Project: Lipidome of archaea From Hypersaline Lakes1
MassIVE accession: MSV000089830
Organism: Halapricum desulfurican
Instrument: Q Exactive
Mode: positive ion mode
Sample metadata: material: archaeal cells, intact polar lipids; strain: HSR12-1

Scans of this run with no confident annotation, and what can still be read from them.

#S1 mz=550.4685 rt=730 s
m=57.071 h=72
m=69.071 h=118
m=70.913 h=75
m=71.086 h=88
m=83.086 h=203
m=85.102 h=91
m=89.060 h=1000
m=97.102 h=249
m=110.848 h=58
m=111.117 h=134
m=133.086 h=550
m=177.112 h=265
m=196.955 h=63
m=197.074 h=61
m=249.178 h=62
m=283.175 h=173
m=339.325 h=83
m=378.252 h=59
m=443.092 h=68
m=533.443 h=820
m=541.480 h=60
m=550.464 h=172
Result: Tentatively CCCCCCCCC=CCCCCCCCCOCCOCCOCCOCCOCCOCCO or a related isomer (C30H60O7, [M+NH4]+). Class: Organooxygen compounds. (p = 0.53).
Assigned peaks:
  57.071 C4H9+
  69.071 C5H9+
  71.086 C5H11+
  83.086 C6H11+
  85.102 C6H13+
  97.102 C7H13+
  111.117 C8H15+
  533.443 C30H61O7+ (NH3 lost)
Chance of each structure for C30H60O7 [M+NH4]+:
  CCCCCCCCC=CCCCCCCCCOCCOCCOCCOCCOCCOCCO 0.53
  not listed 0.47

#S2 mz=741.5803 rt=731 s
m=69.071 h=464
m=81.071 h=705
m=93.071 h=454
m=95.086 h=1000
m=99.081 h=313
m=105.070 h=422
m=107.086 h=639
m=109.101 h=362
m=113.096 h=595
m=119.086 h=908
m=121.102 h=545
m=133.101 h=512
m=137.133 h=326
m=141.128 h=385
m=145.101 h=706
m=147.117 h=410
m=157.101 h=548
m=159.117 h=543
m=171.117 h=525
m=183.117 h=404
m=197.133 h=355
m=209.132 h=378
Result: By mass alone: 171.117 C13H15+, 157.101 C12H13+, 145.101 C11H13+, 141.128 C9H17O+, 133.101 C10H13+, 121.102 C9H13+, 119.086 C9H11+, 113.096 C7H13O+, 109.101 C8H13+, 107.086 C8H11+, 105.070 C8H9+, 99.081 C6H11O+, 95.086 C7H11+, 93.071 C7H9+, 81.071 C6H9+, 69.071 C5H9+. No confident formula. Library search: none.

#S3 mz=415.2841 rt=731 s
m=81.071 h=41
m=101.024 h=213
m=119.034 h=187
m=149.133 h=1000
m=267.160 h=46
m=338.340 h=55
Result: Ion C26H39O4+, likely [M+H]+ of C26H38O4; structure open. (p = 0.75).
Assigned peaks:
  81.071 C6H9+
  101.024 C4H5O3+
  119.034 C4H7O4+
  149.133 C11H17+
  267.160 C15H23O4+
Chance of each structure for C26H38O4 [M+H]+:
  bis(8-tricyclo[5.2.1.02,6]decanylmethyl) butanedioate, O=C(CCC(=O)OCC1CC2CC1C1CCCC21)OCC1CC2CC1C1CCCC21 0.13
  bis(1-adamantylmethyl) butanedioate, O=C(CCC(=O)OCC12CC3CC(CC(C3)C1)C2)OCC12CC3CC(CC(C3)C1)C2 0.08
  not listed 0.79

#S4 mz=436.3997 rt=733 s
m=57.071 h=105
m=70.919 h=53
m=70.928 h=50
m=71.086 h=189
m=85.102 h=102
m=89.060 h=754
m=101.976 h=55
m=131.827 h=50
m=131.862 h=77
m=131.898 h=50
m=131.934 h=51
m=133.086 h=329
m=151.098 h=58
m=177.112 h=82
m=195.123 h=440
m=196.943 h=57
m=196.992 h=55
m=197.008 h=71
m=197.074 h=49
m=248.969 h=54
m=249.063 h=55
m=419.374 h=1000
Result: The ion is C24H54NO5+. Class: Organooxygen compounds. (p = 1.00).
Assigned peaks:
  57.071 C4H9+
  71.086 C5H11+
  85.102 C6H13+
  151.098 C6H15O4+
  195.123 C8H19O5+

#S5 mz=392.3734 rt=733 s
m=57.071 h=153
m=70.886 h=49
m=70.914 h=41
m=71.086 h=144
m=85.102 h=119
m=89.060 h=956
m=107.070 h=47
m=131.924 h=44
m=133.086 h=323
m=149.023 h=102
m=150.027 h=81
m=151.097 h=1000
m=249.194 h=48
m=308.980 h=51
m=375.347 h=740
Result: Tentatively 2-[2-(2-hexadecoxyethoxy)ethoxy]ethanol, CCCCCCCCCCCCCCCCOCCOCCOCCO or a related isomer (C22H46O4, [M+NH4]+). Class: Organooxygen compounds. (p = 0.69).
Assigned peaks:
  57.071 C4H9+
  71.086 C5H11+
  85.102 C6H13+
  107.070 C4H11O3+
  151.097 C6H15O4+
Chance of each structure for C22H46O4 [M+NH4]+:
  2-[2-(2-hexadecoxyethoxy)ethoxy]ethanol, CCCCCCCCCCCCCCCCOCCOCCOCCO 0.69
  not listed 0.31

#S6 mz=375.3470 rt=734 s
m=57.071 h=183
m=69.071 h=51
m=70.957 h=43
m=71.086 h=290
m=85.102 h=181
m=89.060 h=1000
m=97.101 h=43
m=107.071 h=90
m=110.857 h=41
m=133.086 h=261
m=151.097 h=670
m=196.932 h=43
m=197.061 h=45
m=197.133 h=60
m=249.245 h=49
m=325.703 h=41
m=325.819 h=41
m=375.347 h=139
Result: Tentatively 2-[2-(2-hexadecoxyethoxy)ethoxy]ethanol, CCCCCCCCCCCCCCCCOCCOCCOCCO or a related isomer (C22H46O4, [M+H]+). Class: Organooxygen compounds. (p = 0.67).
Assigned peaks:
  57.071 C4H9+
  69.071 C5H9+
  71.086 C5H11+
  85.102 C6H13+
  97.101 C7H13+
  107.071 C4H11O3+
  151.097 C6H15O4+
  375.347 precursor
Chance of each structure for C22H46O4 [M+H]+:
  2-[2-(2-hexadecoxyethoxy)ethoxy]ethanol, CCCCCCCCCCCCCCCCOCCOCCOCCO 0.67
  not listed 0.33

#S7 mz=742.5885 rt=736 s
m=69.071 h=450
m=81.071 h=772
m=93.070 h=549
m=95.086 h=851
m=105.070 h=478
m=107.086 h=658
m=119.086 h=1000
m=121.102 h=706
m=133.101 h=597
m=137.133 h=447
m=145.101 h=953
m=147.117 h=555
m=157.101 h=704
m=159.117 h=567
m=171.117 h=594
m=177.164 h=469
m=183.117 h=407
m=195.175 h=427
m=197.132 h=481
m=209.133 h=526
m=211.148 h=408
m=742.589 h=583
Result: By mass alone: 171.117 C13H15+, 147.117 C11H15+, 145.101 C11H13+, 137.133 C10H17+, 133.101 C10H13+, 121.102 C9H13+, 119.086 C9H11+, 107.086 C8H11+, 105.070 C8H9+, 95.086 C7H11+, 93.070 C7H9+, 81.071 C6H9+. No confident formula. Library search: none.

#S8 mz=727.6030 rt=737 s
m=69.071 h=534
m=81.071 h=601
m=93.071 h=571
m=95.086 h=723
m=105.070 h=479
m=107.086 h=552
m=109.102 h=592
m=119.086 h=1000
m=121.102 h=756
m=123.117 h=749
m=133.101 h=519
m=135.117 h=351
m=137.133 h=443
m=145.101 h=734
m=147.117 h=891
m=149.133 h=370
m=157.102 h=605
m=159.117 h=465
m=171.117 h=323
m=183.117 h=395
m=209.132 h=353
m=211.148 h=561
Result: Tentative composition C50H79O3+. (p = 0.53).
Assigned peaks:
  69.071 C5H9+
  81.071 C6H9+
  93.071 C7H9+
  95.086 C7H11+
  105.070 C8H9+
  107.086 C8H11+
  109.102 C8H13+
  119.086 C9H11+
  121.102 C9H13+
  123.117 C9H15+
  133.101 C10H13+
  135.117 C10H15+
  137.133 C10H17+
  145.101 C11H13+
  147.117 C11H15+
  149.133 C11H17+
  157.102 C12H13+
  159.117 C12H15+
  171.117 C13H15+
  183.117 C14H15+
Chance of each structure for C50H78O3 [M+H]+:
  CC(C)=CCC(CCC(C)=CC=CC(C)=CC=CC(C)=CC=CC=C(C)C=CC=C(C)C=CC=C(C)CCC(CCC(C)(C)O)C(C)(C)O)C(C)(C)O (in silico) 0.17
  not listed 0.83

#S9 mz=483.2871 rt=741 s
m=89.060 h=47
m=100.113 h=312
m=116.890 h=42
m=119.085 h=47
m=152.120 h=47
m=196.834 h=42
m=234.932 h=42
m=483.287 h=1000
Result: By mass alone: 100.113 C6H14N+, 89.060 C4H9O2+. Commonly read as 89.060 (polyethylene glycol unit), though other structures fit. No confident formula. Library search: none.

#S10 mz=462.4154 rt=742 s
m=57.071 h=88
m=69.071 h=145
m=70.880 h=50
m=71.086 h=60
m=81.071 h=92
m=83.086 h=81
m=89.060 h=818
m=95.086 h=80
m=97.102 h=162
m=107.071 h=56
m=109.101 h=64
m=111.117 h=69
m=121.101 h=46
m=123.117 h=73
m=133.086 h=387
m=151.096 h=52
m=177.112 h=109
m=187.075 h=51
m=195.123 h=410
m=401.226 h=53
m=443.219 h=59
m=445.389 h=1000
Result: The ion is C26H56NO5+. Class: Organooxygen compounds. (p = 1.00).
Assigned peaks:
  57.071 C4H9+
  69.071 C5H9+
  71.086 C5H11+
  81.071 C6H9+
  83.086 C6H11+
  95.086 C7H11+
  97.102 C7H13+
  107.071 C4H11O3+
  109.101 C8H13+
  111.117 C8H15+
  121.101 C9H13+
  123.117 C9H15+
  195.123 C8H19O5+

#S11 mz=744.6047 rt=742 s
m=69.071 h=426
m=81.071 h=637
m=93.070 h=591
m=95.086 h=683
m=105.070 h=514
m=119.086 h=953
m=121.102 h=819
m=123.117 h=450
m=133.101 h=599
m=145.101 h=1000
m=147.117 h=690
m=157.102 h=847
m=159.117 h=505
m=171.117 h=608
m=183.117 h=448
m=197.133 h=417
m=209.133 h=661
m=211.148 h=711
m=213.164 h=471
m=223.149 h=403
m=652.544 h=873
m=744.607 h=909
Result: By mass alone: 157.102 C12H13+, 147.117 C11H15+, 145.101 C11H13+, 133.101 C10H13+, 123.117 C9H15+, 121.102 C9H13+, 119.086 C9H11+, 105.070 C8H9+, 95.086 C7H11+, 93.070 C7H9+, 81.071 C6H9+. No confident formula. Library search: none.

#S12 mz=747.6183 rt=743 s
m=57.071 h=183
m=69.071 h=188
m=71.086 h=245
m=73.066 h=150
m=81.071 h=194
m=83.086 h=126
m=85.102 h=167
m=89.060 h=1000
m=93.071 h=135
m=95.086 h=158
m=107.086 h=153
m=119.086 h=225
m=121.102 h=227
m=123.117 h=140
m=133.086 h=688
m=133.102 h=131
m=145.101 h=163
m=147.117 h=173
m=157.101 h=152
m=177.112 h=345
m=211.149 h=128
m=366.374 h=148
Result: By mass alone: 133.102 C10H13+, 133.086 C6H13O3+, 121.102 C9H13+, 119.086 C9H11+, 107.086 C8H11+, 95.086 C7H11+, 93.071 C7H9+, 89.060 C4H9O2+, 85.102 C6H13+, 83.086 C6H11+, 81.071 C6H9+. Commonly read as 133.086 (polyethylene glycol unit), 89.060 (polyethylene glycol unit), though other structures fit. No confident formula. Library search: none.

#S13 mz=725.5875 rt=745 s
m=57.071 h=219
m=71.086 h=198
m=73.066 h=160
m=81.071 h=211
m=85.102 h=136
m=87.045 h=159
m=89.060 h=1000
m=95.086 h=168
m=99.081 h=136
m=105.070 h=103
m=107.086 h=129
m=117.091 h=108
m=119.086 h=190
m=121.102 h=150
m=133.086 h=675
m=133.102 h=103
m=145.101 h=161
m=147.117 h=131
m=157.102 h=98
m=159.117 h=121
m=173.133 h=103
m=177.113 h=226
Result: By mass alone: 173.133 C13H17+, 159.117 C12H15+, 157.102 C12H13+, 133.102 C10H13+, 133.086 C6H13O3+, 121.102 C9H13+, 119.086 C9H11+, 117.091 C6H13O2+, 107.086 C8H11+, 105.070 C8H9+, 99.081 C6H11O+, 95.086 C7H11+, 89.060 C4H9O2+, 87.045 C4H7O2+, 85.102 C6H13+, 81.071 C6H9+, 71.086 C5H11+. Commonly read as 133.086 (polyethylene glycol unit), 89.060 (polyethylene glycol unit), though other structures fit. No confident formula. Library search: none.

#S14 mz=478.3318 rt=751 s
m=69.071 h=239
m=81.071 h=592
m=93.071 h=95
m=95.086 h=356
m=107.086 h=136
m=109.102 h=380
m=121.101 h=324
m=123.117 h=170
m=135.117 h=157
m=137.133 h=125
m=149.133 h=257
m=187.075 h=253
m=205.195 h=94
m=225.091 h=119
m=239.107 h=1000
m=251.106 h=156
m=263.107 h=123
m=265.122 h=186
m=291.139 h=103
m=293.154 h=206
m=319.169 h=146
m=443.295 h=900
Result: Tentative composition C31H44NO3+. This ion alone may not settle the call. (p = 0.66).
Assigned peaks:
  69.071 C5H9+
  81.071 C6H9+
  93.071 C7H9+
  95.086 C7H11+
  107.086 C8H11+
  109.102 C8H13+
  121.101 C9H13+
  123.117 C9H15+
  135.117 C10H15+
  137.133 C10H17+
  149.133 C11H17+
  187.075 C12H11O2+
  205.195 C15H25+
  239.107 C16H15O2+
  263.107 C18H15O2+
  291.139 C20H19O2+
  293.154 C20H21O2+

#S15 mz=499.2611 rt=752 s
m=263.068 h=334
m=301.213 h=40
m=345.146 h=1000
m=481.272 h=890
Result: Tentative composition C31H40KO3+. This ion alone may not settle the call.

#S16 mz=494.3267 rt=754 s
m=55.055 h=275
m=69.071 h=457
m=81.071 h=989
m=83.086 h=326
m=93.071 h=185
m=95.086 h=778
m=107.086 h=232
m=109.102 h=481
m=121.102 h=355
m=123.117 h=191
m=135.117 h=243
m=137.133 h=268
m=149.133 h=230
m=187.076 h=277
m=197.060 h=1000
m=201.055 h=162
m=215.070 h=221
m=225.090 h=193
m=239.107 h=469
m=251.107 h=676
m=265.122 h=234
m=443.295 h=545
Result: By mass alone: 149.133 C11H17+, 137.133 C10H17+, 123.117 C9H15+, 121.102 C9H13+, 109.102 C8H13+, 107.086 C8H11+, 95.086 C7H11+, 93.071 C7H9+, 83.086 C6H11+, 81.071 C6H9+. No confident formula. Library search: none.

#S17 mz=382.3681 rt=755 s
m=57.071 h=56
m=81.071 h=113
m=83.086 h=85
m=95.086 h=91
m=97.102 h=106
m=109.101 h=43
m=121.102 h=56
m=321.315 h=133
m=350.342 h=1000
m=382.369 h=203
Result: The ion is C24H48NO2+.

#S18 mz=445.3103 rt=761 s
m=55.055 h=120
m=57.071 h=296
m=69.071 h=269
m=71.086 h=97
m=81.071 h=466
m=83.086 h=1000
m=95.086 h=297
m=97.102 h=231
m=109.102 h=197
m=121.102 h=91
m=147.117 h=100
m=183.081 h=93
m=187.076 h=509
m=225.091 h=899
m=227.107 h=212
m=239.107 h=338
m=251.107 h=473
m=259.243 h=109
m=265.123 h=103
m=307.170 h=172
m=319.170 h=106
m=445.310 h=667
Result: Tentatively Menaquinone-4, CC(C)=CCCC(C)=CCCC(C)=CCCC(C)=CCC1=C(C)C(=O)c2ccccc2C1=O or a related isomer (C31H40O2, [M+H]+). Class: Prenol lipids. (p = 0.60).
Assigned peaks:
  55.055 C4H7+
  57.071 C4H9+
  69.071 C5H9+
  71.086 C5H11+
  81.071 C6H9+
  83.086 C6H11+
  95.086 C7H11+
  97.102 C7H13+
  109.102 C8H13+
  121.102 C9H13+
  147.117 C11H15+
  183.081 C13H11O+
  187.076 C12H11O2+
  227.107 C15H15O2+
  259.243 C19H31+
  265.123 C18H17O2+
  307.170 C21H23O2+
  445.310 precursor
Chance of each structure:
  Menaquinone-4, CC(C)=CCCC(C)=CCCC(C)=CCCC(C)=CCC1=C(C)C(=O)c2ccccc2C1=O as [M+H]+ 0.29
  CC(C)=CCCC(C)=CCCC(C)=CCCC1(C)C=Cc2c(C)c(O)c3ccccc3c2O1 as [M+H]+ 0.27
  CC(C)=CCCC(C)=CCCC(C)=CCCC(C)(O)C=Cc1c(C)c(O)c2ccccc2c1O as [M+H-H2O]+ 0.05
  not listed 0.39

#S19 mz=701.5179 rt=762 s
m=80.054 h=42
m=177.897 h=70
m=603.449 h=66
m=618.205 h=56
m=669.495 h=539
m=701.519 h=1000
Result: Mass differences fit CH4O to 669.495. Tentative formulas, best first: C37H74NaO10+ (score 0.36, explains 58%). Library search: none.

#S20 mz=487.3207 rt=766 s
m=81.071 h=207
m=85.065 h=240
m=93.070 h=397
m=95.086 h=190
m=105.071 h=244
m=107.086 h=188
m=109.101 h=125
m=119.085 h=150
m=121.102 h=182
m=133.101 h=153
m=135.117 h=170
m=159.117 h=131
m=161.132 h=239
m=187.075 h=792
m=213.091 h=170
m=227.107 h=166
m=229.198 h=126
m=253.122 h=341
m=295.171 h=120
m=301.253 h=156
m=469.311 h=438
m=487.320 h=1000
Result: By mass alone: 135.117 C10H15+, 121.102 C9H13+, 109.101 C8H13+, 107.086 C8H11+, 105.071 C8H9+, 95.086 C7H11+, 93.070 C7H9+, 85.065 C5H9O+, 81.071 C6H9+. No confident formula. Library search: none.

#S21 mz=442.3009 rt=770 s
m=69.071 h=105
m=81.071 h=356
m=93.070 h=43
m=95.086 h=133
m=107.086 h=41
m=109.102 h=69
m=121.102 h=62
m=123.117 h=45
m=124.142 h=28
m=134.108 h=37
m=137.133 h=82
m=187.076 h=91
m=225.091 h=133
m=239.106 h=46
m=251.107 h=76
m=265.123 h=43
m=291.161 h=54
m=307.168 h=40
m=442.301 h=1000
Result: By mass alone: 137.133 C10H17+, 121.102 C9H13+, 109.102 C8H13+, 107.086 C8H11+, 95.086 C7H11+, 93.070 C7H9+, 81.071 C6H9+. No confident formula. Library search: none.

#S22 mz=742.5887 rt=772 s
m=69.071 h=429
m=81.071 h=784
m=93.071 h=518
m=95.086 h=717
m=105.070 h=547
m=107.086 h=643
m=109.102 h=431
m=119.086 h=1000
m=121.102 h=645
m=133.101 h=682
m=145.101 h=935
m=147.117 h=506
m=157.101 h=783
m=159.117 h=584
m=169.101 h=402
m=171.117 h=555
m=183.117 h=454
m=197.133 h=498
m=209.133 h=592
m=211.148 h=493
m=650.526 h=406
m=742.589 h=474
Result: By mass alone: 159.117 C12H15+, 145.101 C11H13+, 133.101 C10H13+, 121.102 C9H13+, 119.086 C9H11+, 109.102 C8H13+, 107.086 C8H11+, 105.070 C8H9+, 95.086 C7H11+, 93.071 C7H9+, 81.071 C6H9+. No confident formula. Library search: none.
